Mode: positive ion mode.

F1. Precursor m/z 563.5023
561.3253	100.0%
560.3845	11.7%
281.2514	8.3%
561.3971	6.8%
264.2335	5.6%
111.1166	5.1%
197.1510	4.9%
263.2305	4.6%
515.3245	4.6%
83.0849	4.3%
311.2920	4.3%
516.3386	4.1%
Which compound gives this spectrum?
Best ion formula, uncertain: C36H67O4+. Much of the strong signal is not assigned to this ion. Retention 10.3 min.

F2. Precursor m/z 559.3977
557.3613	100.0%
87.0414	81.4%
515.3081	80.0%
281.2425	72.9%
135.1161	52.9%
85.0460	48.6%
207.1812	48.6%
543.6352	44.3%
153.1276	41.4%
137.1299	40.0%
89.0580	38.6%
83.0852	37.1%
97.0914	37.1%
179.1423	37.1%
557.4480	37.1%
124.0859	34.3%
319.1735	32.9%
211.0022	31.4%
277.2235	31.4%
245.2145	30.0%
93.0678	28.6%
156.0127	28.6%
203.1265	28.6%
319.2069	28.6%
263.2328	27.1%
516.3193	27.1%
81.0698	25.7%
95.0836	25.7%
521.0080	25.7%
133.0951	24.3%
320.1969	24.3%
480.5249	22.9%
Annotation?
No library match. Formula: undetermined. Fragments with one fitting formula: 153.1276 C10H17O+, 135.1161 C10H15+, 83.0852 C6H11+, 81.0698 C6H9+. Retention 10.3 min.

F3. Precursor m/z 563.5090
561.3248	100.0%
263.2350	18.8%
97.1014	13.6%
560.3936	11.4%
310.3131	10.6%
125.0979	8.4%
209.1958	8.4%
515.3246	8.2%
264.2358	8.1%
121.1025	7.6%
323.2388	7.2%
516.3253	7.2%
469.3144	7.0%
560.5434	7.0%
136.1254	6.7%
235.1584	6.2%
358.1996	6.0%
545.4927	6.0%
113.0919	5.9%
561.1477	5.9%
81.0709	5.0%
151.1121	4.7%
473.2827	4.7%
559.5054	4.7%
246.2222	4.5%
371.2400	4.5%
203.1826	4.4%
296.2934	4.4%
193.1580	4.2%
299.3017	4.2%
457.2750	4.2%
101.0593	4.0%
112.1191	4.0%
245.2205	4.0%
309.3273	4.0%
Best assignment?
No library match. Formula: undetermined. Fragments with one fitting formula: 97.1014 C7H13+, 81.0709 C6H9+. Retention 10.3 min.

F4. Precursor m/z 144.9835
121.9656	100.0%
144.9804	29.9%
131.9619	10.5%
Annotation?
Best ion formula, uncertain: C5H2N2NaS+. A better scan would help confirm this. Much of the strong signal is not assigned to this ion. Retention 10.3 min.

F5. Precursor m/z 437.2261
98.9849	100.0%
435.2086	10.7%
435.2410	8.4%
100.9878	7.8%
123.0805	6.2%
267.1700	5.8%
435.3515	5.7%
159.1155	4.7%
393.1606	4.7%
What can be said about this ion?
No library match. Ranked ion formulas (unconfirmed): C18H39NaO8P+ 0.75. The first would be C18H39O8P as [M+Na]+. Assuming C18H39NaO8P+: main product ions: 393.1606 C15H31NaO8P+, 159.1155 C12H15+, 123.0805 C8H11O+. Retention 10.3 min.

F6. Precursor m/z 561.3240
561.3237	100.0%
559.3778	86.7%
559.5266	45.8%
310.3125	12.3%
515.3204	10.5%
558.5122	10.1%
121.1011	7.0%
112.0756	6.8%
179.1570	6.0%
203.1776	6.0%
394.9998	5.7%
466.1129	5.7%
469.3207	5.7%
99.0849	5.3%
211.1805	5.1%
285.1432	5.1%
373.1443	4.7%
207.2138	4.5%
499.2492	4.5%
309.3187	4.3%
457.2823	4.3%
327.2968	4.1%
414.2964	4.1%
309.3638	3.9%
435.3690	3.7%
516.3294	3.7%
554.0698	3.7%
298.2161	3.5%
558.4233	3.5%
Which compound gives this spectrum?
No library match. Formula: undetermined. Precursor loses CH2O2 to 515.3204. Fragments with one fitting formula: 121.1011 C9H13+. Retention 10.4 min.

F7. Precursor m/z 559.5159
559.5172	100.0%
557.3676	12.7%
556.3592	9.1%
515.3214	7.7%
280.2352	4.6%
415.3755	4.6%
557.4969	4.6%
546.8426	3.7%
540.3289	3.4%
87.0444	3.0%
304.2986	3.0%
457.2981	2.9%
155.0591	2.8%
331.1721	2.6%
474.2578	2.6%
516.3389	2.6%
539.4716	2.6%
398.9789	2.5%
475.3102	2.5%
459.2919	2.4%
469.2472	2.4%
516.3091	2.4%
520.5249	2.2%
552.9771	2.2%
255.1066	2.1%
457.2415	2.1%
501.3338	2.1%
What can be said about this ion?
Best ion formula, uncertain: C34H68N2NaO2+. This ion alone may not settle the call. Retention 10.4 min.

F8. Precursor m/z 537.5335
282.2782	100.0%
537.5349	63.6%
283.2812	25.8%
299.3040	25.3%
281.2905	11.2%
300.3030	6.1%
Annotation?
C34H69N2O2+; most likely C34H68N2O2 as [M+H]+. No structure assigned. A better scan would help confirm this. Estimated probability 0.93. Retention 10.4 min.
Structure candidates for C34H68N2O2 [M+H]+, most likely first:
  N-[2-(hexadecanoylamino)ethyl]hexadecanamide, CCCCCCCCCCCCCCCC(=O)NCCNC(=O)CCCCCCCCCCCCCCC (0.45)
  none of these (0.55)
Fragment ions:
  m/z 537.5349 precursor
  m/z 299.3040 C18H39N2O+
  m/z 282.2782 C18H36NO+

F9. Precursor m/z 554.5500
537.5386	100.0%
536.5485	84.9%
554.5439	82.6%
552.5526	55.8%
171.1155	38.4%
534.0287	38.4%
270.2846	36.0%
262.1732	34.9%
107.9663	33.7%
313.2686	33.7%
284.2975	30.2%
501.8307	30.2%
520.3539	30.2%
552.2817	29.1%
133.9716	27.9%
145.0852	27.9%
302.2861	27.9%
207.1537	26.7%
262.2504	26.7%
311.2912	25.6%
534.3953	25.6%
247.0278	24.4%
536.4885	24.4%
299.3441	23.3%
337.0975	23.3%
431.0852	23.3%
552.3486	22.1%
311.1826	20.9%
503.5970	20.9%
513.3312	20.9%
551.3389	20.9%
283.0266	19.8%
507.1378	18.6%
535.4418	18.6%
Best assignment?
Best ion formula, uncertain: C35H72NO3+. Much of the strong signal is not assigned to this ion. Retention 10.5 min.

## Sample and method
Species: Homo sapiens
Acquired on: maXis
Study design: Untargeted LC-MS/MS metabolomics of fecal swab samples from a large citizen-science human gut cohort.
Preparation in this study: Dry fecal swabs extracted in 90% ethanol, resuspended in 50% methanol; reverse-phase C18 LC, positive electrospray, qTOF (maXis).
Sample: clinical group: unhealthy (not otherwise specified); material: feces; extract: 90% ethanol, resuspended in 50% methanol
Project: AmericanGut3K dataset
Tags: Fecal
